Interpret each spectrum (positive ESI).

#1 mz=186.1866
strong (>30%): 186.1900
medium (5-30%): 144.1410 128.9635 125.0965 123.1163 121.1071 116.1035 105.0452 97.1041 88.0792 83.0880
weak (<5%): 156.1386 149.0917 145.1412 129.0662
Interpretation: Mass differences fit C3H6 to 144.1410. No formula scored well. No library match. RT = 3.6 min

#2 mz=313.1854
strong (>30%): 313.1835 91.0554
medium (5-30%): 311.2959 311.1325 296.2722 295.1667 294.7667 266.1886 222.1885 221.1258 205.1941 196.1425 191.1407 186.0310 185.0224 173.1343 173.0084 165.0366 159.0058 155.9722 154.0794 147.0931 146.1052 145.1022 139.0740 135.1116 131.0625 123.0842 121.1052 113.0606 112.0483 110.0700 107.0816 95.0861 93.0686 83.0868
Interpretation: Fragments with one fitting formula: 107.0816 C3H11N2O2+, 95.0861 C7H11+, 91.0554 C7H7+, 83.0868 C6H11+. No formula scored well. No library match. RT = 3.7 min

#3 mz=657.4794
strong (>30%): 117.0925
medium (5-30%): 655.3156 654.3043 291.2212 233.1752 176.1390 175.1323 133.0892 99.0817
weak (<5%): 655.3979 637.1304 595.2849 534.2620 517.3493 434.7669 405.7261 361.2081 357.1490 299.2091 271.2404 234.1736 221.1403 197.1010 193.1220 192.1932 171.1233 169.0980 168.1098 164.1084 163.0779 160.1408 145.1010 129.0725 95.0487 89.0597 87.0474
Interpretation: [M+H]+ of C33H68O12, probably PPG (11), CC(O)COC(C)COC(C)COC(C)COC(C)COC(C)COC(C)COC(C)COC(C)COC(C)COC(C)CO. Likely class: Organooxygen compounds. Confidence 0.83. RT = 3.7 min.
Assigned peaks: 89.0597 C4H9O2+ (*COC(C)CO); 99.0817 C6H11O+; 117.0925 C6H13O2+; 221.1403 C10H21O5+; 233.1752 C12H25O4+
Ranked candidates for C33H68O12 [M+H]+: PPG (11), CC(O)COC(C)COC(C)COC(C)COC(C)COC(C)COC(C)COC(C)COC(C)COC(C)COC(C)CO (83%); not listed (17%)

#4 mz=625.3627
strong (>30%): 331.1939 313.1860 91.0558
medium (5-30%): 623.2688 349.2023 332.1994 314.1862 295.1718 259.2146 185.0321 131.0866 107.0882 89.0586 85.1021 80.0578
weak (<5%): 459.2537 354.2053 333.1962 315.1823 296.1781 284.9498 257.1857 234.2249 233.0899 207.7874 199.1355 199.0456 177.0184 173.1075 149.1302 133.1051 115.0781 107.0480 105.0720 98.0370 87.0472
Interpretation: Tentative composition C34H57O6S2+. Likely class: Benzene and substituted derivatives. Confidence 0.89. RT = 3.7 min.
Assigned peaks: 85.1021 C6H13+; 91.0558 C7H7+; 131.0866 C10H11+; 185.0321 C5H13O3S2+; 295.1718 C20H23O2+; 313.1860 C17H29O3S+; 331.1939 C20H27O4+
Ranked candidates for C17H28O3S [2M+H]+: 4-undecylbenzenesulfonic acid, CCCCCCCCCCCc1ccc(S(=O)(=O)O)cc1 (30%); not listed (70%)

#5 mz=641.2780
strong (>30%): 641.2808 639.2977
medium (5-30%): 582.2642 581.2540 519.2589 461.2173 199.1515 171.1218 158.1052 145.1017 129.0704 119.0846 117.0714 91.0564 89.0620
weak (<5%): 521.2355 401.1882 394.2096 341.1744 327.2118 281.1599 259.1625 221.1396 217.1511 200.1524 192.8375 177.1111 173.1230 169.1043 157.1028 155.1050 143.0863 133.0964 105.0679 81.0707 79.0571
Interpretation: Mass differences fit C6H12O6 to 461.2173. Fragments with one fitting formula: 157.1028 C12H13+, 145.1017 C11H13+, 143.0863 C11H11+, 129.0704 C10H9+, 117.0714 C9H9+, 81.0707 C6H9+. No formula scored well. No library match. RT = 3.8 min

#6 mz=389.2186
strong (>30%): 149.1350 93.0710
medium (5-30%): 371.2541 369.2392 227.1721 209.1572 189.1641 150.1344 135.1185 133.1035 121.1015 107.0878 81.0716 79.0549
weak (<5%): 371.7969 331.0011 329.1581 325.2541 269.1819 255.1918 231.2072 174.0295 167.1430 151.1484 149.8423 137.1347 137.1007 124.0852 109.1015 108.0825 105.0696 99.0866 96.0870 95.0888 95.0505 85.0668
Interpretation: Tentative composition C19H33O8+. Another ion of the same compound would help confirm this. Much of the strong signal is not assigned to this ion. RT = 3.8 min

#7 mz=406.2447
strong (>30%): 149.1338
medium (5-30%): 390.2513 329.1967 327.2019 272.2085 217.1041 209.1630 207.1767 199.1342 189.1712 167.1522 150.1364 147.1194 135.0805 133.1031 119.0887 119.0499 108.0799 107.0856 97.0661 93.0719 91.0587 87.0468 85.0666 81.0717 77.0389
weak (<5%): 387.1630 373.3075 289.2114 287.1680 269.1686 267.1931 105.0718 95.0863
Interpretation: Tentative composition C19H36NO8+. A better scan would help confirm this. Confidence 0.76. RT = 3.8 min.
Assigned peaks: 77.0389 C6H5+; 95.0863 C7H11+; 97.0661 C6H9O+; 107.0856 C8H11+; 119.0499 C8H7O+; 133.1031 C10H13+; 135.0805 C9H11O+; 149.1338 C11H17+; 199.1342 C11H19O3+; 207.1767 C14H23O+; 217.1041 C17H13+; 287.1680 C18H23O3+; 327.2019 C14H31O8+ (C5H5N lost); 329.1967 C17H29O6+ (C2H7NO2 lost)

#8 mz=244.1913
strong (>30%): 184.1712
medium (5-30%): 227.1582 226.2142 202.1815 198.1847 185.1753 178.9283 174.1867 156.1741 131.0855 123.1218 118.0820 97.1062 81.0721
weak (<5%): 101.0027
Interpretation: Tentative composition C13H26NO3+. A better scan would help confirm this. Confidence 0.71. RT = 3.8 min.
Assigned peaks: 131.0855 C10H11+; 174.1867 C10H24NO+ (C3H2O2 lost); 184.1712 C11H22NO+ (C2H4O2 lost); 202.1815 C11H24NO2+ (C2H2O lost)

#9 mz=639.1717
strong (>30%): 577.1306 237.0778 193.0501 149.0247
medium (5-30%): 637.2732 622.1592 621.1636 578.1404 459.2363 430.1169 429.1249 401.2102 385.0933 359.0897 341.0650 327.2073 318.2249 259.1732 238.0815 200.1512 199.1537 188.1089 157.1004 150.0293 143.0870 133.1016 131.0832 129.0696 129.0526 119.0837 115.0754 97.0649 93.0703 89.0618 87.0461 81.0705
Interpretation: Tentatively O=C(OCCO)c1ccc(C(=O)OCCOC(=O)c2ccc(C(=O)OCCOC(=O)c3ccc(C(=O)OCCO)cc3)cc2)cc1 (C32H30O14, [M+H]+). Confidence 0.63. RT = 3.8 min.
Assigned peaks: 81.0705 C6H9+; 93.0703 C7H9+; 97.0649 C6H9O+; 115.0754 C6H11O2+; 133.1016 C10H13+; 143.0870 C11H11+; 149.0247 C8H5O3+; 193.0501 C10H9O4+; 237.0778 C12H13O5+; 385.0933 C20H17O8+; 430.1169 C18H22O12+•; 621.1636 C32H29O13+ (H2O lost)
Ranked candidates for C32H30O14 [M+H]+: O=C(OCCO)c1ccc(C(=O)OCCOC(=O)c2ccc(C(=O)OCCOC(=O)c3ccc(C(=O)OCCO)cc3)cc2)cc1 (63%); O=C(OCCO)c1cccc(C(=O)OCCOC(=O)c2ccc(C(=O)OCCOC(=O)c3cccc(C(=O)OCCO)c3)cc2)c1 (9%); not listed (28%)

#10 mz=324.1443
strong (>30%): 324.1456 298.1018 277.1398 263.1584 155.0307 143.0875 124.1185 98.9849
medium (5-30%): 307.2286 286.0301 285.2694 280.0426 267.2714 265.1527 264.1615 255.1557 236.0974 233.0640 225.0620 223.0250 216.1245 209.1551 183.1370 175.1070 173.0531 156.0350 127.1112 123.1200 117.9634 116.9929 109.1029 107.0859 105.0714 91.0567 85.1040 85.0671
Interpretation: Fragments with one fitting formula: 143.0875 C11H11+, 109.1029 C8H13+, 107.0859 C8H11+, 105.0714 C8H9+. No formula scored well. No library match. RT = 3.9 min

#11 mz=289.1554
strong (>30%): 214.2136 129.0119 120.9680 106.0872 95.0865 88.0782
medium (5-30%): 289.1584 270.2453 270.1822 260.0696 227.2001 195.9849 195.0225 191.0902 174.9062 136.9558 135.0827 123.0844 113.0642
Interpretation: Tentative composition C12H27NaO4P+. Another ion of the same compound would help confirm this. Much of the strong signal is not assigned to this ion. RT = 3.9 min

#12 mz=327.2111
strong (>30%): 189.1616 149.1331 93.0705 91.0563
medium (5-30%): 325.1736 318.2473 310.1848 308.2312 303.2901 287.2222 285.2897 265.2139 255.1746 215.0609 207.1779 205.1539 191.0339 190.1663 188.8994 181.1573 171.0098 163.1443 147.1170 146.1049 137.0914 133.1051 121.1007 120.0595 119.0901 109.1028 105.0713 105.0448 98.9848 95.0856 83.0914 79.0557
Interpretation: Fragments with one fitting formula: 149.1331 C11H17+, 109.1028 C8H13+, 105.0713 C8H9+, 95.0856 C7H11+, 93.0705 C7H9+, 79.0557 C6H7+. No formula scored well. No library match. RT = 3.9 min

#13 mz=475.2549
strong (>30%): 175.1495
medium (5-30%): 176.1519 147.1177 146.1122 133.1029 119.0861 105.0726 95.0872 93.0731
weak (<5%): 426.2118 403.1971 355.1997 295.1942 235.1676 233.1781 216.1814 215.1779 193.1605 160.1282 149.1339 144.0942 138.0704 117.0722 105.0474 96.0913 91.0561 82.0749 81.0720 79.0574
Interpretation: Tentative composition C23H39O10+. Another ion of the same compound would help confirm this. Confidence 0.56. RT = 3.9 min.
Assigned peaks: 95.0872 C7H11+; 119.0861 C9H11+; 133.1029 C10H13+; 147.1177 C11H15+; 149.1339 C11H17+; 175.1495 C13H19+; 193.1605 C13H21O+

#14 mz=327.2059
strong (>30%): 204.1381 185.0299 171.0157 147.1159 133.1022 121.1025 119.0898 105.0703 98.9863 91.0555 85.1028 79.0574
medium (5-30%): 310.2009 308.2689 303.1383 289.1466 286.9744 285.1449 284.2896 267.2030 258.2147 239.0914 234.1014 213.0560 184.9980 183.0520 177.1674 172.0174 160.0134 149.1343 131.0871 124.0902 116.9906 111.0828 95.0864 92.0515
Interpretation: Fragments with one fitting formula: 149.1343 C11H17+, 133.1022 C10H13+, 131.0871 C10H11+, 121.1025 C9H13+, 105.0703 C8H9+, 95.0864 C7H11+, 91.0555 C7H7+, 85.1028 C6H13+. No formula scored well. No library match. RT = 4.0 min

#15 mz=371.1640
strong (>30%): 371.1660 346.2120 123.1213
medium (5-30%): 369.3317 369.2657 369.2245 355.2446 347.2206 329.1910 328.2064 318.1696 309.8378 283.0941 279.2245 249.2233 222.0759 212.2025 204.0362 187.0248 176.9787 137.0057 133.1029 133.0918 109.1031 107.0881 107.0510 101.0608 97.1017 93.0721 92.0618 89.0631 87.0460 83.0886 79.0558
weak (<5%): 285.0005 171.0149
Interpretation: Fragments with one fitting formula: 133.1029 C10H13+, 107.0510 C7H7O+, 97.1017 C7H13+, 79.0558 C6H7+. No formula scored well. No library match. RT = 4.0 min

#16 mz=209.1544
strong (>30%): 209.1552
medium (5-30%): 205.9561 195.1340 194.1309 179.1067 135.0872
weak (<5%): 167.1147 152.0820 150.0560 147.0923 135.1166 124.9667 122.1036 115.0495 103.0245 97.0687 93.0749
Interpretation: Ion formula C13H21O2+; adduct and structure open. A better scan would help confirm this. RT = 4.0 min

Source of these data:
Organism: Homo sapiens
Instrument: maXis
Study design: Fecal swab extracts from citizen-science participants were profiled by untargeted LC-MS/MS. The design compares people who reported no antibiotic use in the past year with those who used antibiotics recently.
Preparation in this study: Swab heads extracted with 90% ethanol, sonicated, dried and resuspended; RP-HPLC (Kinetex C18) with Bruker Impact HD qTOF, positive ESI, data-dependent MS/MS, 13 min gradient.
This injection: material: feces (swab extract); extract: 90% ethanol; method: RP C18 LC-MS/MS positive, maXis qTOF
Title: AMG 500 antibiotics 09222016
